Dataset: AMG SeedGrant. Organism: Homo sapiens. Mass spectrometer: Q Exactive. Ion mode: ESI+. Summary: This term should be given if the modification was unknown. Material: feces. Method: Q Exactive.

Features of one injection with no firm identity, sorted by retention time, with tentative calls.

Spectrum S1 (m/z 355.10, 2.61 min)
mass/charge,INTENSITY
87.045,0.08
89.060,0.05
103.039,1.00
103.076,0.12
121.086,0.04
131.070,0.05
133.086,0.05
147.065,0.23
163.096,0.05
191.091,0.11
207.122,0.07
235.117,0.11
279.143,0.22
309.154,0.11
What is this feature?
Low-mass fragments fit 133.086 C6H13O3+, 103.076 C5H11O2+, 103.039 C4H7O3+, 87.045 C4H7O2+. No confident formula. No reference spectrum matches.

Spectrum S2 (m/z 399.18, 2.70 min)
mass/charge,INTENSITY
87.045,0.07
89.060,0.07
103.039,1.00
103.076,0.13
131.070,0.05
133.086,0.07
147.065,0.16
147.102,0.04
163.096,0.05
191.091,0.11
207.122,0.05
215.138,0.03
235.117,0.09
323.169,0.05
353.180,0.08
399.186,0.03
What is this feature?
Low-mass fragments fit 133.086 C6H13O3+, 103.076 C5H11O2+, 103.039 C4H7O3+, 89.060 C4H9O2+, 87.045 C4H7O2+. No confident formula. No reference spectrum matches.

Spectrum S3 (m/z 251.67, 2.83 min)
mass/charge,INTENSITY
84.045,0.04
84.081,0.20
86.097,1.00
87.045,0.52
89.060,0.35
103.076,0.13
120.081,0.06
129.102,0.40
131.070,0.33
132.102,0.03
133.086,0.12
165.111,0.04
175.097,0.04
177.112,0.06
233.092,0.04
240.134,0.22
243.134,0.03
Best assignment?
No confident formula. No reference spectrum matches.

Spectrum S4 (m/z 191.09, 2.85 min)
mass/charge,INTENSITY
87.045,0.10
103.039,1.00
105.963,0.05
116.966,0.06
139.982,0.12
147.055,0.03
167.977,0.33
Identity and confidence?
Low-mass fragments fit 103.039 C4H7O3+, 87.045 C4H7O2+. No confident formula. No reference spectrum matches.

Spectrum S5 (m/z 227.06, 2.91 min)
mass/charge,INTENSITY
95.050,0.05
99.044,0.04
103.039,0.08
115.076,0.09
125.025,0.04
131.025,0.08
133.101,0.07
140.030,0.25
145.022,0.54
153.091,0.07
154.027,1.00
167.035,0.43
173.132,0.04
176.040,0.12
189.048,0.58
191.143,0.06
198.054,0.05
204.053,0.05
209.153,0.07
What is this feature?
Low-mass fragments fit 115.076 C6H11O2+, 103.039 C4H7O3+. No confident formula. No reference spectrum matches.

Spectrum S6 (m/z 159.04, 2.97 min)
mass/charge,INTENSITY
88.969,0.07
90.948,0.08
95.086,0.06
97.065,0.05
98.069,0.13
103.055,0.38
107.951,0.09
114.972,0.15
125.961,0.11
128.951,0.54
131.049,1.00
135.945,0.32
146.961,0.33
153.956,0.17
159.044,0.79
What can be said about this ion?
No confident formula. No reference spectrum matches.

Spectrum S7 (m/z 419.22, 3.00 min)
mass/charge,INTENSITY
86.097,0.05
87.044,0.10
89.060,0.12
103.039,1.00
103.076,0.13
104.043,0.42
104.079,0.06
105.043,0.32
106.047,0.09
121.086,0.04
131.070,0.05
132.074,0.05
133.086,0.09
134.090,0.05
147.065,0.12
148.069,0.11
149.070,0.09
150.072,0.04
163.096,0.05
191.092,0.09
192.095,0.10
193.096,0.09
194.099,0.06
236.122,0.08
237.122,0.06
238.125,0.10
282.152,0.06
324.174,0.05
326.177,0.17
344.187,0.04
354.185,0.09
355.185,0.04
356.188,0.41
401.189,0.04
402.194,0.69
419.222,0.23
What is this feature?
Low-mass fragments fit 103.076 C5H11O2+, 103.039 C4H7O3+, 89.060 C4H9O2+, 87.044 C4H7O2+. No confident formula. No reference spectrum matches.

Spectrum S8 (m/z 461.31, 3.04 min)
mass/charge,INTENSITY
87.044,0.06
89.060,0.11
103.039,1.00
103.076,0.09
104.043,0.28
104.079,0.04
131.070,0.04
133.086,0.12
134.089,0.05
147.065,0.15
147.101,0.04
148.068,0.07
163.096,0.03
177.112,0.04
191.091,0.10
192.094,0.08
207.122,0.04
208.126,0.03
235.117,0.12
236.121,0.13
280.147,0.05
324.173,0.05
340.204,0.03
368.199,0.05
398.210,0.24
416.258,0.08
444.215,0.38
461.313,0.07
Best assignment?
Low-mass fragments fit 133.086 C6H13O3+, 103.076 C5H11O2+, 103.039 C4H7O3+, 89.060 C4H9O2+, 87.044 C4H7O2+. No confident formula. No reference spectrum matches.

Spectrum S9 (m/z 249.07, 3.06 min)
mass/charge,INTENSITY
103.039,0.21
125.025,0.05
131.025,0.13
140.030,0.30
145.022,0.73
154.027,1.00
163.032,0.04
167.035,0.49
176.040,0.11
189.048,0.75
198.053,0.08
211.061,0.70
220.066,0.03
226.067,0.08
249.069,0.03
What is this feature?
No confident formula. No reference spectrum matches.

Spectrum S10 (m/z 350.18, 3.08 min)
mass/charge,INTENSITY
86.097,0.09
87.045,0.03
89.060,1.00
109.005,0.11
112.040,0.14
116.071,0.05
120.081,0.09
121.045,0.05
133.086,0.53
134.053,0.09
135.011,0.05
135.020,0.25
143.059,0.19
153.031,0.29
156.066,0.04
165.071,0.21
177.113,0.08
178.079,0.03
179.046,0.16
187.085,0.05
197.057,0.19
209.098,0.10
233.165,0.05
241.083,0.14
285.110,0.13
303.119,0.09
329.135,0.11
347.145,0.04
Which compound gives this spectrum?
Low-mass fragments fit 133.086 C6H13O3+, 120.081 C8H10N+, 89.060 C4H9O2+, 86.097 C5H12N+. Commonly read as 133.086 (polyethylene glycol unit), 89.060 (polyethylene glycol unit), though other structures fit. No confident formula. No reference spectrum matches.

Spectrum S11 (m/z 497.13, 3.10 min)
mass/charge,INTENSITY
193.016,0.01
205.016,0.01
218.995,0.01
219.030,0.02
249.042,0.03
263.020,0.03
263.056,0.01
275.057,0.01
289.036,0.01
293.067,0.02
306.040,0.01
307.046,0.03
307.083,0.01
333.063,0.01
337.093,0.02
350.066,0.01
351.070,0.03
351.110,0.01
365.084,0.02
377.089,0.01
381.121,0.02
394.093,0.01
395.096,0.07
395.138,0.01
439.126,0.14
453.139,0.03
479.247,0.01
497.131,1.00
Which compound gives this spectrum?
Likely iron adduct ion: FeC18H33O12+. Estimated probability 0.77.

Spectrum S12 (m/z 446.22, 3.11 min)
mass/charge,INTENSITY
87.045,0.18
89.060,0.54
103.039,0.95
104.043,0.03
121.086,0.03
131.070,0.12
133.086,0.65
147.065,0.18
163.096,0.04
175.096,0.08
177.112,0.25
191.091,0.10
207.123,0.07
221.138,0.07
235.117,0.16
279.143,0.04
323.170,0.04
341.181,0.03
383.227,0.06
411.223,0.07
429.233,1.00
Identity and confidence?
Low-mass fragments fit 133.086 C6H13O3+, 131.070 C6H11O3+, 103.039 C4H7O3+, 89.060 C4H9O2+, 87.045 C4H7O2+. Commonly read as 133.086 (polyethylene glycol unit), 89.060 (polyethylene glycol unit), though other structures fit. No confident formula. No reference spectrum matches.

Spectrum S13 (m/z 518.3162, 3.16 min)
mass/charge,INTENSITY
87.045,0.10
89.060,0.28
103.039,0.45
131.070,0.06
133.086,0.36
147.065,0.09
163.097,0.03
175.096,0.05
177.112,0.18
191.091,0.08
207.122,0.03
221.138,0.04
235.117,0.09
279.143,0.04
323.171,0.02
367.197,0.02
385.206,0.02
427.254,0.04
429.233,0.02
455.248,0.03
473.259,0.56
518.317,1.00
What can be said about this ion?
Low-mass fragments fit 163.097 C7H15O4+, 133.086 C6H13O3+, 131.070 C6H11O3+, 103.039 C4H7O3+, 89.060 C4H9O2+, 87.045 C4H7O2+. Commonly read as 133.086 (polyethylene glycol unit), 89.060 (polyethylene glycol unit), though other structures fit. No confident formula. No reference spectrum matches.

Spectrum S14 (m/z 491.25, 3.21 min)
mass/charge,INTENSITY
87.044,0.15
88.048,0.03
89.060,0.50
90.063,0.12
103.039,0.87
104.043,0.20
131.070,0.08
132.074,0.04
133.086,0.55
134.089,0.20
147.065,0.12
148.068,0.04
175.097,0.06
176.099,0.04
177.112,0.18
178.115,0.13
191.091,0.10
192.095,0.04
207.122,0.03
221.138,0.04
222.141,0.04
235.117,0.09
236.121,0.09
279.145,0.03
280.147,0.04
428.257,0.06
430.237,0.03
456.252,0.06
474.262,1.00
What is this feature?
Low-mass fragments fit 133.086 C6H13O3+, 131.070 C6H11O3+, 103.039 C4H7O3+, 89.060 C4H9O2+, 87.044 C4H7O2+. Commonly read as 133.086 (polyethylene glycol unit), 89.060 (polyethylene glycol unit), though other structures fit. No confident formula. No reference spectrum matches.

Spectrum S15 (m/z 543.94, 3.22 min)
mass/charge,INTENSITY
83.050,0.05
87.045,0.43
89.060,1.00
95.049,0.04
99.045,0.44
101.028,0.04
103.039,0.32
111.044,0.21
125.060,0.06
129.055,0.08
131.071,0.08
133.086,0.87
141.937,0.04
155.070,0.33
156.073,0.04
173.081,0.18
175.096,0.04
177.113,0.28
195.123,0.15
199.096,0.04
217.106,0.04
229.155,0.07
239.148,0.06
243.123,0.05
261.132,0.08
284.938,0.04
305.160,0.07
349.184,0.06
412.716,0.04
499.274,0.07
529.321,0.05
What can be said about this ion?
Low-mass fragments fit 155.070 C8H11O3+, 133.086 C6H13O3+, 131.071 C6H11O3+, 129.055 C6H9O3+, 125.060 C7H9O2+, 111.044 C6H7O2+, 103.039 C4H7O3+, 99.045 C5H7O2+, 89.060 C4H9O2+, 87.045 C4H7O2+, 83.050 C5H7O+. Commonly read as 133.086 (polyethylene glycol unit), 89.060 (polyethylene glycol unit), though other structures fit. No confident formula. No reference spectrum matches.

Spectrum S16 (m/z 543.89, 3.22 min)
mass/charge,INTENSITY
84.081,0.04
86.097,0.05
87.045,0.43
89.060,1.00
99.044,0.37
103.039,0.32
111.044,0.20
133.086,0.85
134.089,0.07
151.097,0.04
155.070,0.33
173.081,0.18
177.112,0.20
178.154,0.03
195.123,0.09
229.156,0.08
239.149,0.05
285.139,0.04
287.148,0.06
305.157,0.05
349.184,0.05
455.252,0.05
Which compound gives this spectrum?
Low-mass fragments fit 155.070 C8H11O3+, 133.086 C6H13O3+, 111.044 C6H7O2+, 103.039 C4H7O3+, 99.044 C5H7O2+, 89.060 C4H9O2+, 87.045 C4H7O2+, 86.097 C5H12N+. Commonly read as 133.086 (polyethylene glycol unit), 89.060 (polyethylene glycol unit), though other structures fit. No confident formula. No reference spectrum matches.
